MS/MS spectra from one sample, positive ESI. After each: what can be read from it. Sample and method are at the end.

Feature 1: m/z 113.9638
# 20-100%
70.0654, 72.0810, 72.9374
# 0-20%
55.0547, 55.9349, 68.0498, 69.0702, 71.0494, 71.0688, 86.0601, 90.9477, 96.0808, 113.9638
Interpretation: Probably not a sample metabolite as such: iron adduct ion, FeC2H4NO+. A better scan would help confirm this. Eluted at 23 s.

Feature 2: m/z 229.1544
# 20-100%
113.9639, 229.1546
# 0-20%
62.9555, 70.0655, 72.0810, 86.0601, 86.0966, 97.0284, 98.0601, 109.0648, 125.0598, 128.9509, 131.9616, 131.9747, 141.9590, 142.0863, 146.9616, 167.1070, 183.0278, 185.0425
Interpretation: Ion formula probably C11H21N2O3+. A better scan would help confirm this. Eluted at 24 s.

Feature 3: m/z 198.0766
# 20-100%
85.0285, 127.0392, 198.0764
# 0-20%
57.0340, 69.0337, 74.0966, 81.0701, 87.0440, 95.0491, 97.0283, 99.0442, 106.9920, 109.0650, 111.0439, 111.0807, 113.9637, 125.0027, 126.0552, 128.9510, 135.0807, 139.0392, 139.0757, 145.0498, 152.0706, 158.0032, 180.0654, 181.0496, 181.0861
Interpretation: Precursor loses H2O to 180.0654, CH2O2 to 152.0706, C5H7NO3 to 69.0337. Small ions: 152.0706 C8H10NO2+, 145.0498 C6H9O4+, 127.0392 C6H7O3+, 126.0552 C6H8NO2+, 85.0285 C4H5O2+. No formula scored well. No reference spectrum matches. Eluted at 24 s.

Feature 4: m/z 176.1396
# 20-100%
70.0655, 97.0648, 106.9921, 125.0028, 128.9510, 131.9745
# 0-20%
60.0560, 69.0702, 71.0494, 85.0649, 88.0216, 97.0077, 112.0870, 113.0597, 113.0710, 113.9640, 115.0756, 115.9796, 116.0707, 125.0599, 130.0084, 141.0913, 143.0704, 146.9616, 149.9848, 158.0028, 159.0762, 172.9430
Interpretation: Small ions: 116.0707 C5H10NO2+, 85.0649 C5H9O+, 71.0494 C4H7O+, 70.0655 C4H8N+, 69.0702 C5H9+. No formula scored well. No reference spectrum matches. Eluted at 25 s.

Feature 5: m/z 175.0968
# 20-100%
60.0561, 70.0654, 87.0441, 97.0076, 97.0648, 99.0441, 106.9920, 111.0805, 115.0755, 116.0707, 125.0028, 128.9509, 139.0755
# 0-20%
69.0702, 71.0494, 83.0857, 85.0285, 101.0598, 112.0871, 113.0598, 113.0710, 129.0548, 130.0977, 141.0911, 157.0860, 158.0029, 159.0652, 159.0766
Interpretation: Precursor loses H2O to 157.0860, 2 H2O to 139.0755, C2H4O2 to 115.0755, CH2O2 + H2O to 111.0805. Small ions: 116.0707 C5H10NO2+, 115.0755 C6H11O2+, 99.0441 C5H7O2+, 97.0648 C6H9O+, 70.0654 C4H8N+. No formula scored well. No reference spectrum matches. Eluted at 25 s.

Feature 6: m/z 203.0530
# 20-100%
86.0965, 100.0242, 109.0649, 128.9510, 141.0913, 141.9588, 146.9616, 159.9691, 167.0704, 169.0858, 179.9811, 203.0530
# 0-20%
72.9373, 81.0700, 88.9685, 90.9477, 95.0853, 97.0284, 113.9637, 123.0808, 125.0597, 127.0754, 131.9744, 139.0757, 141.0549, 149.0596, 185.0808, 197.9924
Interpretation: Small ions: 125.0597 C7H9O2+, 97.0284 C5H5O2+. No formula scored well. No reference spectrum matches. Eluted at 26 s.

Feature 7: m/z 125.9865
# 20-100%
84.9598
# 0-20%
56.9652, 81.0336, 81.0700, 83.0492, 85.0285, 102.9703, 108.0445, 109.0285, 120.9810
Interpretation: Probably not a sample metabolite as such: calcium adduct ion, CaC3H4NO2+. Eluted at 26 s.

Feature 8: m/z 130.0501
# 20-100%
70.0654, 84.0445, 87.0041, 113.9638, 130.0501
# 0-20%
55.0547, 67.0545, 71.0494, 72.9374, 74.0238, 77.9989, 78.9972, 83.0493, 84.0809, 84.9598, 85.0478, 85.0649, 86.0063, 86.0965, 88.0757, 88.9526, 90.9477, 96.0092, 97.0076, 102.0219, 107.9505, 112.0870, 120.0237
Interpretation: Precursor loses CH2O2 to 84.0445. Main product ions: 84.0445 C4H6NO+, 74.0238 C2H4NO2+, 71.0494 C4H7O+. Likely formula C5H7NO3 ([M+H]+, ion C5H8NO3+). Eluted at 26 s.
Candidates, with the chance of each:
Pyroglutamic acid, O=C1CCC(C(=O)O)N1 as [M+H]+ 13%
4-hydroxy-2,3-dihydro-1H-pyrrole-2-carboxylic acid, O=C(O)C1CC(O)=CN1 as [M+H]+ 12%
glutamic acid, NC(CCC(=O)O)C(=O)O as [M+H-H2O]+ 9%
other 66%

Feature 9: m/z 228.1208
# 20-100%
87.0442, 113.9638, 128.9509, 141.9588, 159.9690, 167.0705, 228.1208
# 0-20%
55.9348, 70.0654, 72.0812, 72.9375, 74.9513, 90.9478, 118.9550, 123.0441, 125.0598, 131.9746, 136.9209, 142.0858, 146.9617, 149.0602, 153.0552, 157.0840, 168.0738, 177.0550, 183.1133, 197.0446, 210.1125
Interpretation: The ion is C9H19NNaO4+. Another ion of the same compound would help confirm this. Much of the strong signal is not assigned to this ion. Eluted at 27 s.

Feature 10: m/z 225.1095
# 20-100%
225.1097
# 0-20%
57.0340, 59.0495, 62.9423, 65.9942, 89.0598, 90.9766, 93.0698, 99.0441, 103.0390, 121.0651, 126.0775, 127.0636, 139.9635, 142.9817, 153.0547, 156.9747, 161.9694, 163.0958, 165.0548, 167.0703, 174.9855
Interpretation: The ion is C10H18NaO4+. Another ion of the same compound would help confirm this. Eluted at 29 s.

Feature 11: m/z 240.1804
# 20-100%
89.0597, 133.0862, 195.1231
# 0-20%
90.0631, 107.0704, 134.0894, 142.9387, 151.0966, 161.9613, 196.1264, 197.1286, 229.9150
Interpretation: Precursor loses C2H7N to 195.1231. Ion formula probably C10H26NO5+. This spectrum alone may not be enough to confirm it. Eluted at 30 s.
Candidates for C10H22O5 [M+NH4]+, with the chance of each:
3,6,9,12-Tetraoxatetradecan-1-ol, CCOCCOCCOCCOCCO 36%
other 64%

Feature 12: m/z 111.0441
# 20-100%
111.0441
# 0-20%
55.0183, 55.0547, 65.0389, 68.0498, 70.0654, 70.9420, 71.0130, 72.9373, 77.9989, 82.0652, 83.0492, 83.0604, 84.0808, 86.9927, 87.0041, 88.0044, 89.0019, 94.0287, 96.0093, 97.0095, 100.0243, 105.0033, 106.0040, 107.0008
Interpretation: Small ions: 83.0492 C5H7O+, 71.0130 C3H3O2+, 65.0389 C5H5+, 55.0547 C4H7+, 55.0183 C3H3O+. No formula scored well. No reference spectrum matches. Eluted at 31 s.

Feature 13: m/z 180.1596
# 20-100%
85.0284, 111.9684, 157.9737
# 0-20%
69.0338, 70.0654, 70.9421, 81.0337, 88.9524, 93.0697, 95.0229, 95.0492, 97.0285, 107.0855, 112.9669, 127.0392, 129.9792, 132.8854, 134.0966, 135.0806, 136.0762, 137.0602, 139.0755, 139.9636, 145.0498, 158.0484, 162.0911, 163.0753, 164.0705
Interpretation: No formula scored well. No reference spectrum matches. Eluted at 32 s.

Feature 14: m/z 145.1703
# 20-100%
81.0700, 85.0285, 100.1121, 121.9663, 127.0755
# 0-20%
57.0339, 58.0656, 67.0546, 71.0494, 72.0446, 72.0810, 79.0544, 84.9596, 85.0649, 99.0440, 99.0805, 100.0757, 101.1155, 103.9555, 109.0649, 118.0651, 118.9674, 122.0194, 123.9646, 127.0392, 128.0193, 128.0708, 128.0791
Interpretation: Precursor loses C2H7N to 100.1121. Fragments: 100.1121 C6H14N+, 72.0810 C4H10N+. Likely formula C8H20N2 ([M+H]+, ion C8H21N2+). Much of the strong signal is not assigned to this ion. Eluted at 33 s.

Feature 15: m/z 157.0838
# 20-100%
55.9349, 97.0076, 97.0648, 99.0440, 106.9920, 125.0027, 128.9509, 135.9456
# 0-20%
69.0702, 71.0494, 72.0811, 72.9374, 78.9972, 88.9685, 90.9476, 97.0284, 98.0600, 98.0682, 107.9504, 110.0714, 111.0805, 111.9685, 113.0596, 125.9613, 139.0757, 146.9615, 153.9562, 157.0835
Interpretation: Ion formula probably C6H14NaO3+. This spectrum alone may not be enough to confirm it. Much of the strong signal is not assigned to this ion. Eluted at 34 s.

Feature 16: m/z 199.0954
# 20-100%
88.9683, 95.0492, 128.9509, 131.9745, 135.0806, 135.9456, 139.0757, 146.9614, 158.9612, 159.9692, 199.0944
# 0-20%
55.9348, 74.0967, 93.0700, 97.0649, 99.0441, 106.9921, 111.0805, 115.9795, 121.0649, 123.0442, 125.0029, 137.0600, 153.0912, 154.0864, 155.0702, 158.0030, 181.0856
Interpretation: Precursor loses H2O to 181.0856, CH2O2 to 153.0912, CH2O2 + H2O to 135.0806. Small ions: 155.0702 C8H11O3+, 139.0757 C8H11O2+, 135.0806 C9H11O+, 99.0441 C5H7O2+, 95.0492 C6H7O+. No formula scored well. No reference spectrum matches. Eluted at 35 s.

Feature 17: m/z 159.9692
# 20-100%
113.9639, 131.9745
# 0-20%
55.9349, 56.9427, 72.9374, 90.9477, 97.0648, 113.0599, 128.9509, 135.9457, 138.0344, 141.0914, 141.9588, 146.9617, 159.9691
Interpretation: Likely inorganic or metal-containing ion. Eluted at 36 s.

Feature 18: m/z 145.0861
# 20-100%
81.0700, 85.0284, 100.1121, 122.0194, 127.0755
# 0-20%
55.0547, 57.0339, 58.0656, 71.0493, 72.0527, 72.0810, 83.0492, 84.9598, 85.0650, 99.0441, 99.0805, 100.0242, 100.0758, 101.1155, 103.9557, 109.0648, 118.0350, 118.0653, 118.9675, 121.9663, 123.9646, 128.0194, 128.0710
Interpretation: Precursor loses H2O to 127.0755, C2H6O to 99.0441, CH2O2 + H2O to 81.0700. Fragment formulas: 127.0755 C7H11O2+, 99.0441 C5H7O2+, 85.0284 C4H5O2+, 81.0700 C6H9+. Likely formula C7H12O3 ([M+H]+, ion C7H13O3+). Much of the strong signal is not assigned to this ion. Eluted at 40 s.

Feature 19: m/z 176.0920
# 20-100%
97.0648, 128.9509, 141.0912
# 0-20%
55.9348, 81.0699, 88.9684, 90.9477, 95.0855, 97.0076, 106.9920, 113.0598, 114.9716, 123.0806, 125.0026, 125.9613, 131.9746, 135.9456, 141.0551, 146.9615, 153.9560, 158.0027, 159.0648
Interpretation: Assigned ions: 113.0598 C6H9O2+, 97.0648 C6H9O+. The ion is C7H14NO4+. Much of the strong signal is not assigned to this ion. Eluted at 41 s.

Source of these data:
Organism: Homo sapiens
Mass spectrometer: Q Exactive
Preparation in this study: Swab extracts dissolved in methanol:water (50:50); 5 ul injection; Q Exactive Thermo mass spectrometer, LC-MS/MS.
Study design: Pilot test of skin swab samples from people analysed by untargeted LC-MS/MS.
Material: skin swab
Extract: methanol:water (50:50)
Method: Q Exactive, LC-MS/MS
Dataset: CMI Loreal pilot swab samples test
